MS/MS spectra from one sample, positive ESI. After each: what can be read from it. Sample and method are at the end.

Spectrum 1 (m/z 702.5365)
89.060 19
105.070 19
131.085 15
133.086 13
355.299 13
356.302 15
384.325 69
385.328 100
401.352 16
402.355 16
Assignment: Fragments with one fitting formula: 131.085 C10H11+, 105.070 C8H9+, 89.060 C4H9O2+. Possible markers: 89.060 (polyethylene glycol unit). Formula: undetermined. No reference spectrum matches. The spectrum may be mixed. Retention time: 834 s. CE 30.

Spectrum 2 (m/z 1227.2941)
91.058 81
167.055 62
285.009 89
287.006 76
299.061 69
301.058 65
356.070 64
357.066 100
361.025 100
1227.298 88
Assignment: Formula: undetermined. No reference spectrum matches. The spectrum may be mixed. Retention time: 834 s. CE 30.

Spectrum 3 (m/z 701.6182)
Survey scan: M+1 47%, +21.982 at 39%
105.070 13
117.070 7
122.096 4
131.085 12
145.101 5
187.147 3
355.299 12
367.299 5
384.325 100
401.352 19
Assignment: Best ion formula, uncertain: C44H81N2O4+. Retention time: 834 s. CE 30.
Possible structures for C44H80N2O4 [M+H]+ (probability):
CCCCCCC(O)CCCCCCCCCCC(=O)NCc1cccc(CNC(=O)CCCCCCCCCCC(O)CCCCCC)c1, p=51%
other, p=49%

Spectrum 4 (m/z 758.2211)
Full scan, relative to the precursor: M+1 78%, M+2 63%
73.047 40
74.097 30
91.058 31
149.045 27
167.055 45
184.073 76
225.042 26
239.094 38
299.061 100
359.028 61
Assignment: Fragments with one fitting formula: 149.045 C5H9O5+, 74.097 C4H12N+. Formula: undetermined. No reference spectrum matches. Retention time: 835 s. CE 30.

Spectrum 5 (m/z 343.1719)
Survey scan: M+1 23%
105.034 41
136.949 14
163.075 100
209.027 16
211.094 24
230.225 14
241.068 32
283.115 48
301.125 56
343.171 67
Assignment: Precursor loses C3H6 to 301.125. Formula candidates: C21H27O2S+, score 0.35; C15H28NaO7+, score 0.12. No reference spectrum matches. Retention time: 835 s. CE 30.

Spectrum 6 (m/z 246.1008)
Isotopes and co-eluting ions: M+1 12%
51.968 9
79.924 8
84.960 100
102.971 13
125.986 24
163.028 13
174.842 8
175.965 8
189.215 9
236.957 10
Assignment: Probably not a sample metabolite as such: calcium adduct ion, CaC9H20NO4+. Retention time: 835 s. CE 30.

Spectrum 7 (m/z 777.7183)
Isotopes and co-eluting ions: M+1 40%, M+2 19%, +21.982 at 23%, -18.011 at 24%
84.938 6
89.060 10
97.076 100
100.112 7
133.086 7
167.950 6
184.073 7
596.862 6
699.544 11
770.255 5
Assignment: Fragments with one fitting formula: 133.086 C6H13O3+, 97.076 C5H9N2+, 89.060 C4H9O2+. Formula: undetermined. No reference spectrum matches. Retention time: 835 s. CE 30.

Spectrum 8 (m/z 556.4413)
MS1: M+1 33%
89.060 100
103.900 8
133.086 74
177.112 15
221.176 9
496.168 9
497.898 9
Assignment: Assigned ions: 133.086 C6H13O3+, 89.060 C4H9O2+. [M+NH4]+ of C28H58O9; a weak lead is Octaethylene glycol monododecyl ether, CCCCCCCCCCCCOCCOCCOCCOCCOCCOCCOCCOCCO or something close to it. Class: Organooxygen compounds. Retention time: 835 s. CE 30.
Possible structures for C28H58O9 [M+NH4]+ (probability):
Octaethylene glycol monododecyl ether, CCCCCCCCCCCCOCCOCCOCCOCCOCCOCCOCCOCCO, p=40%
other, p=60%

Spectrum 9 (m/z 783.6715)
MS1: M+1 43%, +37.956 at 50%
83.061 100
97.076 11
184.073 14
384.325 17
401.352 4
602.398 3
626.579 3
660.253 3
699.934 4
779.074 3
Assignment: Fragments with one fitting formula: 97.076 C5H9N2+, 83.061 C4H7N2+. Formula: undetermined. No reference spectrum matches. Retention time: 835 s. CE 30.

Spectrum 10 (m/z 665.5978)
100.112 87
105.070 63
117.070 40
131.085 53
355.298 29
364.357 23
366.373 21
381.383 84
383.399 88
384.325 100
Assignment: Fragments with one fitting formula: 131.085 C10H11+, 105.070 C8H9+, 100.112 C6H14N+. Formula: undetermined. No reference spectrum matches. The spectrum may be mixed. Retention time: 835 s. CE 30.

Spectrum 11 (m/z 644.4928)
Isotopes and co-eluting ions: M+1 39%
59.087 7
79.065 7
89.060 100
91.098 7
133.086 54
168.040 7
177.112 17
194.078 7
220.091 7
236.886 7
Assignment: Ion C32H70NO11+, likely [M+NH4]+ of C32H66O11; structure open. Retention time: 836 s. CE 30.
Possible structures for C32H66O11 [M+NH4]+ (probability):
CCCCCCCCCCCCOCCOCCOCCOCCOCCOCCOCCOCCOCCOCCO, p=20%
CC(C)CC(C)CC(CC(C)C)OCCOCCOCCOCCOCCOCCOCCOCCOCCOCCO, p=6%
CCCCCCCCCCC(C)OCCOCCOCCOCCOCCOCCOCCOCCOCCOCCO (in silico), p=4%
other, p=70%

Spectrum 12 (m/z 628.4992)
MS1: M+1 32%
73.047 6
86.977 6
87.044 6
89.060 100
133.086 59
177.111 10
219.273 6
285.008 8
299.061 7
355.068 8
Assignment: [M+NH4]+ of C32H66O10; a weak lead is CCCCCCCCCCCCCCOCCOCCOCCOCCOCCOCCOCCOCCOCCO or something close to it. Class: Organooxygen compounds. Retention time: 836 s. CE 30.
Possible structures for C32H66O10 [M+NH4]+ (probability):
CCCCCCCCCCCCCCOCCOCCOCCOCCOCCOCCOCCOCCOCCO, p=37%
other, p=63%

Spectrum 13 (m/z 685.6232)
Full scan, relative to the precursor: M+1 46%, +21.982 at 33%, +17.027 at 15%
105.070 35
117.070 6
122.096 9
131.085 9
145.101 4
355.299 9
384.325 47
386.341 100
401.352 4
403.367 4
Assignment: Best ion formula, uncertain: C44H81N2O3+. Retention time: 836 s. CE 30.

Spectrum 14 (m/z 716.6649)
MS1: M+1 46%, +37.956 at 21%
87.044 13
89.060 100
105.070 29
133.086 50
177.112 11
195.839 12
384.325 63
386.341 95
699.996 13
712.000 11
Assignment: Fragments with one fitting formula: 133.086 C6H13O3+, 105.070 C8H9+, 89.060 C4H9O2+. Possible markers: 133.086 (polyethylene glycol unit), 89.060 (polyethylene glycol unit). Formula: undetermined. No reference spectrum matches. Retention time: 836 s. CE 30.

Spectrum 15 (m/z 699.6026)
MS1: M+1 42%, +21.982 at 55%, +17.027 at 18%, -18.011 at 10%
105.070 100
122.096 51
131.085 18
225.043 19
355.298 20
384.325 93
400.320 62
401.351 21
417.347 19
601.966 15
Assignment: Fragments with one fitting formula: 131.085 C10H11+, 122.096 C8H12N+, 105.070 C8H9+. Formula: undetermined. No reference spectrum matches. Retention time: 837 s. CE 30.

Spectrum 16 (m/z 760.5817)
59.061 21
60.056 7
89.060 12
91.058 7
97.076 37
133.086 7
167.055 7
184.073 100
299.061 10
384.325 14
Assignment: Reads as siloxane background ion. A better scan would help confirm this. The spectrum may be mixed. Retention time: 837 s. CE 30.

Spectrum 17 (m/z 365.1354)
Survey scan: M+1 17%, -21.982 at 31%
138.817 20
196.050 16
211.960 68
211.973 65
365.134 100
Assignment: Best ion formula, uncertain: C20H22NaO5+. Another ion of the same compound would help confirm this. Retention time: 837 s. CE 30.

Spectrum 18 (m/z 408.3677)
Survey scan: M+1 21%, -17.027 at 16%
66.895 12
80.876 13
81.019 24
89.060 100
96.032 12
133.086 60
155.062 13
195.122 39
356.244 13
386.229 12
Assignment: [M+NH4]+ of C22H46O5; a weak lead is 2-[2-[2-(2-tetradecoxyethoxy)ethoxy]ethoxy]ethanol, CCCCCCCCCCCCCCOCCOCCOCCOCCO or something close to it. Class: Organooxygen compounds. Retention time: 837 s. CE 30.
Possible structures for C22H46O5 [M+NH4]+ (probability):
2-[2-[2-(2-tetradecoxyethoxy)ethoxy]ethoxy]ethanol, CCCCCCCCCCCCCCOCCOCCOCCOCCO, p=36%
other, p=64%

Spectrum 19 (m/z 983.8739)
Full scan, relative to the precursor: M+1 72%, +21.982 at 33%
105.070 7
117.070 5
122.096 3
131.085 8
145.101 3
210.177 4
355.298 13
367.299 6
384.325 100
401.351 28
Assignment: Fragments with one fitting formula: 131.085 C10H11+, 117.070 C9H9+, 105.070 C8H9+. Formula: undetermined. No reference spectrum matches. Retention time: 838 s. CE 30.

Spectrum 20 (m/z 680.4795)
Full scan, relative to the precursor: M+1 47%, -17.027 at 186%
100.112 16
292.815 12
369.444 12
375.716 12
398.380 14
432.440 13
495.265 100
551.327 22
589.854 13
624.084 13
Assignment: Best ion formula, uncertain: C42H67NO4P+. Another ion of the same compound would help confirm this. Retention time: 838 s. CE 30.

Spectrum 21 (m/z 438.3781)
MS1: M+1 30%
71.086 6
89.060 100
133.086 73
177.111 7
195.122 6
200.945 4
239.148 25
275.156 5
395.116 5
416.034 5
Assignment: Ion C23H52NO6+, likely [M+NH4]+ of C23H48O6; structure open. Class: Organooxygen compounds. Retention time: 838 s. CE 30.
Possible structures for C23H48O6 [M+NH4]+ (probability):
2-[2-[2-[2-(2-tridecoxyethoxy)ethoxy]ethoxy]ethoxy]ethanol, CCCCCCCCCCCCCOCCOCCOCCOCCOCCO, p=13%
CCCCCCCCCCCC(C)OCCOCCOCCOCCOCCO (in silico), p=8%
CCCCCCCC(CCCCC)OCCOCCOCCOCCOCCO, p=3%
other, p=76%

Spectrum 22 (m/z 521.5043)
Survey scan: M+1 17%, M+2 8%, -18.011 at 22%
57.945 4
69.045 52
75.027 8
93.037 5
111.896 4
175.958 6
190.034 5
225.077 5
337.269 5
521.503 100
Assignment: Fragments with one fitting formula: 69.045 C3H5N2+. Formula candidates: C33H65N2O2+, score 0.09. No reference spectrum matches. Retention time: 838 s. CE 30.

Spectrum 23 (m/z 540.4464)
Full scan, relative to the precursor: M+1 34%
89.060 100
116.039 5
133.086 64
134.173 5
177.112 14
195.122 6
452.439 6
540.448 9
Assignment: [M+NH4]+ of C28H58O8; a weak lead is CCCCCCCCCCCCCCOCCOCCOCCOCCOCCOCCOCCO or something close to it. Class: Organooxygen compounds. Retention time: 839 s. CE 30.
Possible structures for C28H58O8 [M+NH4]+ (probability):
CCCCCCCCCCCCCCOCCOCCOCCOCCOCCOCCOCCO, p=35%
other, p=65%

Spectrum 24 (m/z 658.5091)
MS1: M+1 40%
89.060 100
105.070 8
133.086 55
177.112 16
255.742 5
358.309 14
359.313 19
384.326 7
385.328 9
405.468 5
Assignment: Fragment formulas: 133.086 C6H13O3+, 89.060 C4H9O2+. Ion C33H72NO11+, likely [M+NH4]+ of C33H68O11; structure open. Class: Organooxygen compounds. Retention time: 839 s. CE 30.
Possible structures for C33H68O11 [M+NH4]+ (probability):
C13-Alcohol-10-ethoxylate, CCCCCCCCCCCCCOCCOCCOCCOCCOCCOCCOCCOCCOCCOCCO, p=30%
CC(C)CCCCCCCCCCOCCOCCOCCOCCOCCOCCOCCOCCOCCOCCO, p=4%
other, p=66%

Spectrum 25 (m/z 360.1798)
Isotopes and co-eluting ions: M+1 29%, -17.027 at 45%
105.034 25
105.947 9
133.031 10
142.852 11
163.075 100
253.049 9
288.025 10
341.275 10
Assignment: Fragment formulas: 163.075 C10H11O2+, 105.034 C7H5O+. Best ion formula, uncertain: C20H26NO5+. Retention time: 839 s. CE 30.
Possible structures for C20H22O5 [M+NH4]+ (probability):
Di(propylene glycol) dibenzoate, CC(COCC(C)OC(=O)c1ccccc1)OC(=O)c1ccccc1, p=23%
other, p=77%

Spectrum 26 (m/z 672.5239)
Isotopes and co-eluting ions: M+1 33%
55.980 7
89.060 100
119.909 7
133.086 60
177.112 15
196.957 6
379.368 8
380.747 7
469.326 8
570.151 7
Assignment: Ion C34H74NO11+, likely [M+NH4]+ of C34H70O11; structure open. Retention time: 839 s. CE 30.
Possible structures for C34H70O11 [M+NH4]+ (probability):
CCCCCCCCCCCCCCOCCOCCOCCOCCOCCOCCOCCOCCOCCOCCO, p=28%
CCCCCCCCCCCCC(C)OCCOCCOCCOCCOCCOCCOCCOCCOCCOCCO (in silico), p=5%
other, p=67%

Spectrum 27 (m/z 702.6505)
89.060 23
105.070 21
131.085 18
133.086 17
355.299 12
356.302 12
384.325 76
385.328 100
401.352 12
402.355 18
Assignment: Fragments with one fitting formula: 131.085 C10H11+, 105.070 C8H9+, 89.060 C4H9O2+. Possible markers: 89.060 (polyethylene glycol unit). Formula: undetermined. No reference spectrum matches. The spectrum may be mixed. Retention time: 840 s. CE 30.

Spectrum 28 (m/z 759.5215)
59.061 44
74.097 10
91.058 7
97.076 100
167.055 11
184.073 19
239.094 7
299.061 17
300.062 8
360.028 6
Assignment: Reads as siloxane background ion. A better scan would help confirm this. The spectrum may be mixed. Retention time: 840 s. CE 30.

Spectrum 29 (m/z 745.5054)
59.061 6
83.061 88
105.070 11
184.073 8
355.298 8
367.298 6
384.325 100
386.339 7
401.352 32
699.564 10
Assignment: Fragments with one fitting formula: 105.070 C8H9+, 83.061 C4H7N2+. Formula: undetermined. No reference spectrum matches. The spectrum may be mixed. Retention time: 840 s. CE 30.

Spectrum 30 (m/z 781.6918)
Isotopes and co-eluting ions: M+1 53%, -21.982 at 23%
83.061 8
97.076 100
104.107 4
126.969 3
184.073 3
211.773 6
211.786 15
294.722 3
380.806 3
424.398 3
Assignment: Fragments with one fitting formula: 97.076 C5H9N2+, 83.061 C4H7N2+. Formula: undetermined. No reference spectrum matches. Retention time: 840 s. CE 30.

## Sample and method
MS platform: Thermo Q Exactive HF-X Orbitrap
Study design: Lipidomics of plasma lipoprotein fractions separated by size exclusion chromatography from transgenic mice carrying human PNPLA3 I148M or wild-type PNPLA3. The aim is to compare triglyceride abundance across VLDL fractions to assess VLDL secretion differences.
Run type: pooled QC
Method: reversed phase C30, polarity switching
Run details: material: Blood (plasma); sec fraction: QC Pool; chromatography: Reversed phase; Thermo Accucore C30 (150 x 2.1 mm, 2.6 µm)
Title: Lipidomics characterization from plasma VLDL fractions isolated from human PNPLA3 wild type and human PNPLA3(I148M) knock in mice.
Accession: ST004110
